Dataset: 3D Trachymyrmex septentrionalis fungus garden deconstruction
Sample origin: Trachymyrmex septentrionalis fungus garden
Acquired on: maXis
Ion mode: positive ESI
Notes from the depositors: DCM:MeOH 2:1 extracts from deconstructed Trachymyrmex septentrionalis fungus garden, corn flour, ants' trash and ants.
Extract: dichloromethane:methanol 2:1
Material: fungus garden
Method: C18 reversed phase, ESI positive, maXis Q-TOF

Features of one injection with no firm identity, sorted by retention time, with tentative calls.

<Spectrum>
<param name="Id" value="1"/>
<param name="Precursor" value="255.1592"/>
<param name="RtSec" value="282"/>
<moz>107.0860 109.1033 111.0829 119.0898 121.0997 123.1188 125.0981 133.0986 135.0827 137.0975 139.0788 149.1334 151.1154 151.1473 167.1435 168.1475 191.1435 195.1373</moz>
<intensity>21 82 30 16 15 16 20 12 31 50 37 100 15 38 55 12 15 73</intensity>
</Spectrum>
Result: Ion formula C14H23O4+; adduct and structure open. This scan alone may not settle the call.

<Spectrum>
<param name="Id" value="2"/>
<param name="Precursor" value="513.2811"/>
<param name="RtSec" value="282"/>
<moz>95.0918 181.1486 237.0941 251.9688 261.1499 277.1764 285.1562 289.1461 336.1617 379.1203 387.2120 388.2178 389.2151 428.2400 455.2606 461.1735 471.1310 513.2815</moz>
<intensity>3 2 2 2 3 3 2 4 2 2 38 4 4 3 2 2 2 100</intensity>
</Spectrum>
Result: Tentative composition C28H42NaO7+. This scan alone may not settle the call.

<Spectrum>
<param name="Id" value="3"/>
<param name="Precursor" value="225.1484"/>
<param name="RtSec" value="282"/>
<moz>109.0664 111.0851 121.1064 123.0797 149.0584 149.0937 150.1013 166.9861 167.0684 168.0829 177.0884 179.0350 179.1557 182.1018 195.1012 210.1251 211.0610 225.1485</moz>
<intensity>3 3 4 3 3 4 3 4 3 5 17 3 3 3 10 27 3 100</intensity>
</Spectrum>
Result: Tentative composition C13H21O3+.

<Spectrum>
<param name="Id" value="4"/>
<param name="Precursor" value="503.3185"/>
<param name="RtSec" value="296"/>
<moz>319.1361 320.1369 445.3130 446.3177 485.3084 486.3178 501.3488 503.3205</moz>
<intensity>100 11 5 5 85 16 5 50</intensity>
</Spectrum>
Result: C24H48NaO9+; most likely C24H48O9 as [M+Na]+. No structure assigned. (p = 0.80).
Assigned peaks: 503.3205 precursor; 485.3084 C24H46NaO8+; 445.3130 C22H46NaO7+; 319.1361 C12H24NaO8+

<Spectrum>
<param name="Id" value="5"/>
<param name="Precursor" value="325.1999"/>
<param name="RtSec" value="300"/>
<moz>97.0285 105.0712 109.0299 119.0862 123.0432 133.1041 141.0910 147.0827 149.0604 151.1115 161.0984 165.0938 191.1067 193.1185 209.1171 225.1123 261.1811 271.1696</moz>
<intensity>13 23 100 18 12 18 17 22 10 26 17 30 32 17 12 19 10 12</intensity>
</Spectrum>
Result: Tentative composition C18H29O5+. (p = 0.51).
Assigned peaks: 271.1696 C18H23O2+; 225.1123 C12H17O4+; 209.1171 C12H17O3+; 191.1067 C12H15O2+; 151.1115 C10H15O+; 149.0604 C9H9O2+; 141.0910 C8H13O2+; 119.0862 C9H11+; 109.0299 C6H5O2+; 105.0712 C8H9+; 97.0285 C5H5O2+

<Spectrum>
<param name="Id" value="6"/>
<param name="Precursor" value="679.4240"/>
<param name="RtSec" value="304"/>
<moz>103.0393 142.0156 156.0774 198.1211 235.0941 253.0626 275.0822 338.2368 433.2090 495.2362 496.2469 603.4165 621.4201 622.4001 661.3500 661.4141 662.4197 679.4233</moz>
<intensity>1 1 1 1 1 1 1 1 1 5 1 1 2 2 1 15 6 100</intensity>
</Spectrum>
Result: Neutral losses: H2O to 661.4141. By mass alone: 103.0393 C4H7O3+.

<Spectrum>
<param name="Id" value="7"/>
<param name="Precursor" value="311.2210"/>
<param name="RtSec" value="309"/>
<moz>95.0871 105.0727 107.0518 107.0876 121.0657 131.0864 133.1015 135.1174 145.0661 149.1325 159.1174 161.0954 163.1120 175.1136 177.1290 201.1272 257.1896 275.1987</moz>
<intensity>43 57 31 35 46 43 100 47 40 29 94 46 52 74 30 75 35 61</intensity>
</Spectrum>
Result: Ion formula C18H31O4+; adduct and structure open.

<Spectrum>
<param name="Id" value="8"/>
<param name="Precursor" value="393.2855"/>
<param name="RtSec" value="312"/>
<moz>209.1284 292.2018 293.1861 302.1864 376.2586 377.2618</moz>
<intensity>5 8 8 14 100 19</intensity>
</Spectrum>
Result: [M+NH4]+ of C21H33N3O3; best candidate, uncertain: CC(C)(C)C(=O)Nc1cc(NC(=O)C(C)(C)C)cc(NC(=O)C(C)(C)C)c1. Likely class: Benzene and substituted derivatives. (p = 0.67).
Assigned peaks: 376.2586 C21H34N3O3+; 293.1861 C16H25N2O3+; 292.2018 C16H26N3O2+; 209.1284 C11H17N2O2+
Chance of each structure for C21H33N3O3 [M+NH4]+: CC(C)(C)C(=O)Nc1cc(NC(=O)C(C)(C)C)cc(NC(=O)C(C)(C)C)c1 67%; N-[3,5-bis(2-methylbutanoylamino)phenyl]-2-methylbutanamide, CCC(C)C(=O)Nc1cc(NC(=O)C(C)CC)cc(NC(=O)C(C)CC)c1 5%; other 28%

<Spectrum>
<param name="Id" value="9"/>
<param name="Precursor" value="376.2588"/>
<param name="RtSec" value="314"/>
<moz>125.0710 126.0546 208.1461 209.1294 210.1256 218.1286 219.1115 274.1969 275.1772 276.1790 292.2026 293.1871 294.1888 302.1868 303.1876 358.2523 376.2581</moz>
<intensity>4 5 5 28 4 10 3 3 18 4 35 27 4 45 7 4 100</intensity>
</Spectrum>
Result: [M+H]+ of C21H33N3O3; best candidate, uncertain: CC(C)(C)C(=O)Nc1cc(NC(=O)C(C)(C)C)cc(NC(=O)C(C)(C)C)c1. Likely class: Benzene and substituted derivatives. (p = 0.69).
Assigned peaks: 376.2581 precursor; 358.2523 C21H32N3O2+; 302.1868 C17H24N3O2+; 293.1871 C16H25N2O3+; 292.2026 C16H26N3O2+; 275.1772 C16H23N2O2+; 218.1286 C12H16N3O+; 209.1294 C11H17N2O2+; 208.1461 C11H18N3O+; 126.0546 C6H8NO2+; 125.0710 C6H9N2O+
Chance of each structure for C21H33N3O3 [M+H]+: CC(C)(C)C(=O)Nc1cc(NC(=O)C(C)(C)C)cc(NC(=O)C(C)(C)C)c1 69%; other 31%

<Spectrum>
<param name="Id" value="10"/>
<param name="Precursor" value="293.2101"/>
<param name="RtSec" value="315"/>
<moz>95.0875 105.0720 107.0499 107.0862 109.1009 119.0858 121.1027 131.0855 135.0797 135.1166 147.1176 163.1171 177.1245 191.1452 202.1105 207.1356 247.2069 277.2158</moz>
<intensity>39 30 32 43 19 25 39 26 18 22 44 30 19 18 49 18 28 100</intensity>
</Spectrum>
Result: Tentative composition C18H29O3+.

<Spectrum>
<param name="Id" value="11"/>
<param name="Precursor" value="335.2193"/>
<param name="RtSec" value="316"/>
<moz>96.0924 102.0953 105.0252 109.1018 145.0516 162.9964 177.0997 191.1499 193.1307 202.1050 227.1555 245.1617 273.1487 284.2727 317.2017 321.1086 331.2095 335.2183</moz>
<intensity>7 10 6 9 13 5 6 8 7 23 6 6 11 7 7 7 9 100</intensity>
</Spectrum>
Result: Tentative composition C18H32NaO4+. This scan alone may not settle the call.

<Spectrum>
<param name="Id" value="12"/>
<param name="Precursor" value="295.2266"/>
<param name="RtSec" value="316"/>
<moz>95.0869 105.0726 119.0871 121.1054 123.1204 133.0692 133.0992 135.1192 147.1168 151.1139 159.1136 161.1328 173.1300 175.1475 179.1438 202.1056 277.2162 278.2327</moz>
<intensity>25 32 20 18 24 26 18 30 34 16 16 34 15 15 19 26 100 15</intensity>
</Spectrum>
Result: Ion formula C18H31O3+; adduct and structure open. Much of the strong signal is not assigned to this ion.

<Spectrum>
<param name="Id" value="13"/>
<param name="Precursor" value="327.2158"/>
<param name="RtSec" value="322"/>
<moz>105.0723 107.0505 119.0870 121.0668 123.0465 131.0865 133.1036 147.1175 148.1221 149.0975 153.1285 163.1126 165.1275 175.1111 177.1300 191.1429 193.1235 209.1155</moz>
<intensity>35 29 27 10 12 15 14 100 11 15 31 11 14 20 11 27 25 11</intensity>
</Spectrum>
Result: C18H31O5+; most likely C18H30O5 as [M+H]+. No structure assigned. (p = 0.75).
Assigned peaks: 193.1235 C12H17O2+; 191.1429 C13H19O+; 165.1275 C11H17O+; 163.1126 C11H15O+; 153.1285 C10H17O+; 149.0975 C10H13O+; 147.1175 C11H15+; 131.0865 C10H11+; 119.0870 C9H11+; 107.0505 C7H7O+

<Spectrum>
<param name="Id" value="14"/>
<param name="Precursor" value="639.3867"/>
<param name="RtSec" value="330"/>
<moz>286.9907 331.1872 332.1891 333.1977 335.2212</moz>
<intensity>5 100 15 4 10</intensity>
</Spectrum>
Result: Tentative composition C36H56NaO8+. This scan alone may not settle the call. (p = 0.85).
Assigned peaks: 331.1872 C18H28NaO4+

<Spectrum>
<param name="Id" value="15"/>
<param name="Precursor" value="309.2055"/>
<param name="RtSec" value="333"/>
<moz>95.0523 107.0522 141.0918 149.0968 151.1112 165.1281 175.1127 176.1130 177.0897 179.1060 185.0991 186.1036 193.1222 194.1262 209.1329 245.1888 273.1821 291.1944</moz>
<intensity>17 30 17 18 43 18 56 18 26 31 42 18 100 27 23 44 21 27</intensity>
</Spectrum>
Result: Ion formula C18H29O4+; adduct and structure open. This scan alone may not settle the call.

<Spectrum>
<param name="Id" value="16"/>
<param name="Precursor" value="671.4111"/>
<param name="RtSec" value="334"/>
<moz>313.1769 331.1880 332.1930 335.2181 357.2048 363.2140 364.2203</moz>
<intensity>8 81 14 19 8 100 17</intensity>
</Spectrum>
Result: Tentative composition C37H60NaO9+. (p = 0.61).
Assigned peaks: 357.2048 C20H30NaO4+; 335.2181 C18H32NaO4+; 331.1880 C18H28NaO4+; 313.1769 C18H26NaO3+

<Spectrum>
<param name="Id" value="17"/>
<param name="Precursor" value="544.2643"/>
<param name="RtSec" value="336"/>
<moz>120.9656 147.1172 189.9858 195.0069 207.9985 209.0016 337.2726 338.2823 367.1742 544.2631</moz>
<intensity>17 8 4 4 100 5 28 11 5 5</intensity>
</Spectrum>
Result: C24H44NNaO9P+; most likely C24H44NO9P as [M+Na]+. No structure assigned. Likely class: Glycerophospholipids. (p = 0.80).
Assigned peaks: 544.2631 precursor; 207.9985 C3H8NNaO6P+; 147.1172 C11H15+

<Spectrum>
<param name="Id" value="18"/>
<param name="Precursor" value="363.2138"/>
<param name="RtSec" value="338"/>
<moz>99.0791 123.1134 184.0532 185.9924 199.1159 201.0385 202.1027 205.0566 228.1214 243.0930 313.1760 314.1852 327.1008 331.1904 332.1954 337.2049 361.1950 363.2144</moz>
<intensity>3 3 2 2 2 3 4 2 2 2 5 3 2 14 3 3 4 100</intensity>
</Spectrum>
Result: Tentative composition C19H32NaO5+.

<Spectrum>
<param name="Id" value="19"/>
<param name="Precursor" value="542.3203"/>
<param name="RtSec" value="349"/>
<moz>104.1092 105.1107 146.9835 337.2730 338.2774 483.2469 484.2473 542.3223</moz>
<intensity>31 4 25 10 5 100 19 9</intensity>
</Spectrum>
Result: C26H50NNaO7P+; most likely C26H50NO7P as [M+Na]+. No structure assigned. Likely class: Glycerophospholipids. (p = 0.96).
Assigned peaks: 542.3223 precursor; 483.2469 C23H41NaO7P+

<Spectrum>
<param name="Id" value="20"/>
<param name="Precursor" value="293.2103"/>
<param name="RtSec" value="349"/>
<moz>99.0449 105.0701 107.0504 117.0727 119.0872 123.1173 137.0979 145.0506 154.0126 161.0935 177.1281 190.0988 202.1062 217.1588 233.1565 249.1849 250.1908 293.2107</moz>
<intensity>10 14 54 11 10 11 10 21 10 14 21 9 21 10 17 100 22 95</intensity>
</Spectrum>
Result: Tentative composition C18H29O3+. (p = 0.67).
Assigned peaks: 293.2107 precursor; 249.1849 C16H25O2+; 217.1588 C15H21O+; 177.1281 C12H17O+; 123.1173 C9H15+; 107.0504 C7H7O+; 105.0701 C8H9+; 99.0449 C5H7O2+

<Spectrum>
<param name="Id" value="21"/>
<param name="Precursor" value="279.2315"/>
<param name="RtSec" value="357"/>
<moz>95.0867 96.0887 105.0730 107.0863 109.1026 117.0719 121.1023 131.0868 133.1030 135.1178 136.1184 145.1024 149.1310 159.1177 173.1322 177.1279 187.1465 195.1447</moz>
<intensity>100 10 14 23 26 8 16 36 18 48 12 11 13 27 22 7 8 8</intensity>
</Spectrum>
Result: A weak lead: FA 18:3, C18H30O2, [M+H]+. (p = 0.52).
Assigned peaks: 177.1279 C12H17O+; 145.1024 C11H13+; 135.1178 C10H15+; 131.0868 C10H11+; 121.1023 C9H13+; 109.1026 C8H13+; 107.0863 C8H11+; 95.0867 C7H11+

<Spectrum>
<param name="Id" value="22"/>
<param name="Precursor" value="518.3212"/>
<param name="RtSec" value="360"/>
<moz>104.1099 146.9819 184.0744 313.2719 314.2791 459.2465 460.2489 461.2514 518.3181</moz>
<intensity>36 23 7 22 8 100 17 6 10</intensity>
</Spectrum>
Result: Ion formula C24H50NNaO7P+; adduct and structure open. This scan alone may not settle the call.

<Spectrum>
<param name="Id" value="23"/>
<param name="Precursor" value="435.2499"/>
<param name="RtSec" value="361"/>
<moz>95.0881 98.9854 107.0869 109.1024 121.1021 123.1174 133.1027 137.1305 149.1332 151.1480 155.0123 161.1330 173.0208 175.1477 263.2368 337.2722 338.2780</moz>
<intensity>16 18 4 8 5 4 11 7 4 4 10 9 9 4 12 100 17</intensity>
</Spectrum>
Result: Ion formula C21H40O7P+; adduct and structure open.

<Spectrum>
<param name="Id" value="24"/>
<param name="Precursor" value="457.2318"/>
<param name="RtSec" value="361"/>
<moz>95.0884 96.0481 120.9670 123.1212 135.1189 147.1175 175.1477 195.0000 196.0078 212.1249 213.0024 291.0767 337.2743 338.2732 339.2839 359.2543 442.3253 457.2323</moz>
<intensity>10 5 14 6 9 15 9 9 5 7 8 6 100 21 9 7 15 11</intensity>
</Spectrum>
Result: Likely the lipid LPA 18:2 (C21H39O7P, [M+Na]+). This scan alone may not settle the call. (p = 0.70).
Assigned peaks: 457.2323 precursor; 337.2743 C19H38NaO3+; 175.1477 C13H19+; 147.1175 C11H15+

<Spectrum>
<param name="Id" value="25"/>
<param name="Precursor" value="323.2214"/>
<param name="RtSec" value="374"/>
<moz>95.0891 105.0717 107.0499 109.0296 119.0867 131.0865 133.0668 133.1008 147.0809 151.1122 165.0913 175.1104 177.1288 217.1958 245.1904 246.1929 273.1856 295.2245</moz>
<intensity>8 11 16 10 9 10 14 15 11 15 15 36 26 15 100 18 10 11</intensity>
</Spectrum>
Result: C19H31O4+; most likely C19H30O4 as [M+H]+. No structure assigned. (p = 0.78).
Assigned peaks: 273.1856 C18H25O2+; 245.1904 C17H25O+; 217.1958 C16H25+; 177.1288 C12H17O+; 165.0913 C10H13O2+; 151.1122 C10H15O+; 147.0809 C10H11O+; 133.1008 C10H13+; 131.0865 C10H11+; 119.0867 C9H11+; 109.0296 C6H5O2+; 107.0499 C7H7O+
